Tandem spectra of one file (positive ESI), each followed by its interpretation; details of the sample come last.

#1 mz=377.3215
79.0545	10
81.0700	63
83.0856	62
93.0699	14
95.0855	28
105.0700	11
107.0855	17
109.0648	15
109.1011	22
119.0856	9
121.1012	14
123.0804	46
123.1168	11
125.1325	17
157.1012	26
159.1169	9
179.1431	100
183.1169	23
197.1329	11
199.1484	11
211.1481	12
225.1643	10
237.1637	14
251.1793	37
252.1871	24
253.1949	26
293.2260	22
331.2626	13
Ion formula probably C28H41+. This scan alone may not settle the call. (p = 0.82). Eluted at 14.1 min.

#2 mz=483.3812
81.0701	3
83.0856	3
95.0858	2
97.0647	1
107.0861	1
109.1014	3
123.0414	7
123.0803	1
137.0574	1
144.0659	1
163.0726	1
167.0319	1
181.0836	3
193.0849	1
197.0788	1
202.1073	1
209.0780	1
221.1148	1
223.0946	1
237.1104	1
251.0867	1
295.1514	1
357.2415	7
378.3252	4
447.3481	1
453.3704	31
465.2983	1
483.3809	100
Neutral losses: CH2O to 453.3704. Ion formula probably C30H52NaO3+. (p = 0.73). Eluted at 14.1 min.

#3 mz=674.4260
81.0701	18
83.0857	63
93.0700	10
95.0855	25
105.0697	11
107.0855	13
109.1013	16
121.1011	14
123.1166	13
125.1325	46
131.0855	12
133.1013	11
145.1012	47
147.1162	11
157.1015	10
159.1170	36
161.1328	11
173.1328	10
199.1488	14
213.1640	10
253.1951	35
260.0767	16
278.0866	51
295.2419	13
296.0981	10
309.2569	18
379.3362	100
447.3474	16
Ion formula probably C38H60NO9+. (p = 0.53). Eluted at 14.2 min.

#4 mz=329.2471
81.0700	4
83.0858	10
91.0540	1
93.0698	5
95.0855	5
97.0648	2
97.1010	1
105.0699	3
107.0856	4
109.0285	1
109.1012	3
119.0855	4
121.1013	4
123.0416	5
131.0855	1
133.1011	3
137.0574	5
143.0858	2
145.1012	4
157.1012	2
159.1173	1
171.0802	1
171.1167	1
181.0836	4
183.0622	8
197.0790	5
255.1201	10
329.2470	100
Ion formula probably C22H33O2+. (p = 0.82). Eluted at 14.2 min.

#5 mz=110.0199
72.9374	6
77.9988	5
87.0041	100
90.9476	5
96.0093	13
Probably not a sample metabolite as such: magnesium adduct ion, MgC2H4N3O+. (p = 0.92). Eluted at 14.3 min.

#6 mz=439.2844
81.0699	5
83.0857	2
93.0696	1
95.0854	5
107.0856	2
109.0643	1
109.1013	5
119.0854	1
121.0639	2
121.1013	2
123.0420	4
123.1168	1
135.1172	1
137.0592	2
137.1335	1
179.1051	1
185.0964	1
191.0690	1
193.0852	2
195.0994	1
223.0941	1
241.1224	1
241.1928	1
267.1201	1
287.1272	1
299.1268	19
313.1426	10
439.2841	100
Ion formula probably C28H39O4+. (p = 0.77). Eluted at 14.3 min.

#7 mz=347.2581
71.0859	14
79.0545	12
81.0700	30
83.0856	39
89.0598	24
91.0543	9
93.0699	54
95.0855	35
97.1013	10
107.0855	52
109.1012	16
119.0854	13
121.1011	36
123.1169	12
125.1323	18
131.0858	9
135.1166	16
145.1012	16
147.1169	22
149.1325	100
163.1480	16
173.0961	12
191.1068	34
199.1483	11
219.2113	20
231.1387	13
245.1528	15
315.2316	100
Neutral losses: CH4O to 315.2316. [M+H]+ of C22H34O3; a weak lead is Volemolide, COC12CCC3(C)C(CCC3C(C)C=CC(C)C(C)C)C1=CC(=O)O2 or something close to it. (p = 0.50). Eluted at 14.3 min.
Ranked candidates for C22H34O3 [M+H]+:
  Volemolide, COC12CCC3(C)C(CCC3C(C)C=CC(C)C(C)C)C1=CC(=O)O2, p=43%
  COC(=O)C1=CC(=O)CCC2(C)C1CCC2C(C)C=CC(C)C(C)C, p=6%
  Demethylincisterol A5, CC(=CC(C)C1CCC2C3=CC(=O)OC3(O)CCC21C)C(C)C(C)C, p=4%
  something else, p=47%

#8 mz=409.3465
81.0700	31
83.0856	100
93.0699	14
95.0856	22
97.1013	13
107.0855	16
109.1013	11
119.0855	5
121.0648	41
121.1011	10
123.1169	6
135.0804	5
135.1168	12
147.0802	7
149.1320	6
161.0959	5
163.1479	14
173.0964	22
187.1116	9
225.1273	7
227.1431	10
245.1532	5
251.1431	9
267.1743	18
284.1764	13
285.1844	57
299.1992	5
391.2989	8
Ion C29H45O+, likely [M+H]+ of C29H44O; structure open. Class: Steroids and steroid derivatives. (p = 0.89). Eluted at 14.4 min.
Ranked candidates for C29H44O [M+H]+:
  CCC(C=CC(C)C1CCC2C3CCC4=CC(=O)C=CC4(C)C3CCC12C)C(C)C, p=53%
  CCC(C=CC(C)C1CCC2C3CCC4=CC=CC(=O)C4(C)C3CCC12C)C(C)C, p=7%
  CCC(C=CC(C)C1CCC2C3CC(=O)C4=CC=CCC4(C)C3CCC12C)C(C)C, p=4%
  something else, p=36%

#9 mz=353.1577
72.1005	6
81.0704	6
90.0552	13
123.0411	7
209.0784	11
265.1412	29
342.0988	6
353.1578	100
Ion C16H26NaO7+, likely [M+Na]+ of C16H26O7; structure open. This scan alone may not settle the call. (p = 0.77). Eluted at 14.7 min.

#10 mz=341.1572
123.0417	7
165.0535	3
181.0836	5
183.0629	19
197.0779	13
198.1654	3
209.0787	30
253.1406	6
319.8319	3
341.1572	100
Ion formula probably C15H26NaO7+. (p = 0.60). Eluted at 14.8 min.

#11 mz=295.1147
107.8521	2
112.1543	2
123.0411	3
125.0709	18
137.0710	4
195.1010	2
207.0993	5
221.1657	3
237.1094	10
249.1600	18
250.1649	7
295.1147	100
Fragments with one fitting formula: 137.0710 C7H9N2O+, 125.0709 C6H9N2O+. Eluted at 14.8 min.

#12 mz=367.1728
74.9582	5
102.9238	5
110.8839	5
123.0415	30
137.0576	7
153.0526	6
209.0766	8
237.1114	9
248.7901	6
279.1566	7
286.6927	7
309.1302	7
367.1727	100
Ion formula probably C17H28NaO7+. (p = 0.55). Eluted at 15.0 min.

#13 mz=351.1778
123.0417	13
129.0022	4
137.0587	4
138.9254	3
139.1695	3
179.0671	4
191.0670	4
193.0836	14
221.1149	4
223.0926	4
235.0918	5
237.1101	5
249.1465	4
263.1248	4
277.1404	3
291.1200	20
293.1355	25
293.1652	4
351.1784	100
Ion C17H28NaO6+, likely [M+Na]+ of C17H28O6; structure open. (p = 0.82). Eluted at 15.0 min.

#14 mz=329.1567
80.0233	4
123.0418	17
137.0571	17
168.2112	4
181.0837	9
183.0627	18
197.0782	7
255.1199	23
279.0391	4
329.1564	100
Ion C14H26NaO7+, likely [M+Na]+ of C14H26O7; structure open. (p = 0.81). Eluted at 15.0 min.

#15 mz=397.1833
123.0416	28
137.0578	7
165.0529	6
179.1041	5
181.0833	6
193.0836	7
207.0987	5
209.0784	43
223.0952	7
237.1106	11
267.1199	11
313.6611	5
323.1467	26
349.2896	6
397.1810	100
Candidate ion formulas, none certain: C18H30NaO8+ (score 0.60, explains 84%). If right, neutral C18H30O8, [M+Na]+. Eluted at 15.0 min.

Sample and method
Species: Penicillium
Mass spectrometer: Q Exactive
Study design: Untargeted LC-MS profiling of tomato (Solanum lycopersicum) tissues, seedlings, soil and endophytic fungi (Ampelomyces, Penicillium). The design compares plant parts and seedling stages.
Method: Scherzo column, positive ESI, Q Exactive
Material: fungal Mycelia
Extract: methanol-water (1:1)
Time: 1 month
Title: Tomato Endophyte Positive Mode
Keywords: Tomato, Endophyte
